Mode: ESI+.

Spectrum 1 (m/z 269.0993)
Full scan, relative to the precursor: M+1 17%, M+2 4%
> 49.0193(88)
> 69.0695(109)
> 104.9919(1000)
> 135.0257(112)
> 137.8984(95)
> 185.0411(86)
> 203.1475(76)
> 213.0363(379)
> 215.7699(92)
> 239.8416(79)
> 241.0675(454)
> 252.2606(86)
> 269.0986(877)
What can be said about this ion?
Composition C17H17OS+; not identified further. Likely class: Benzothiophenes. A better scan would help confirm this. Confidence 0.94. Retention 12.9 min. CE 35.
Assigned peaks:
  69.0695 C5H9+
  135.0257 C8H7S+
  185.0411 C12H9S+ (loss of C5H8O)
  213.0363 C13H9OS+ (loss of C4H8)
  241.0675 C15H13OS+ (loss of C2H4)
  269.0986 C17H17OS+ (precursor)

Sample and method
Organism: Homo sapiens
Acquired on: Thermo Orbitrap Fusion Lumos Tribrid
Time: day 28 after CAR T infusion
Material: bone marrow serum
Treatment: CD19 CAR T cell therapy
Clinical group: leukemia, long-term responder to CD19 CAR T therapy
Method: HILIC positive
Sample: sample source: Bone marrow serum
Title: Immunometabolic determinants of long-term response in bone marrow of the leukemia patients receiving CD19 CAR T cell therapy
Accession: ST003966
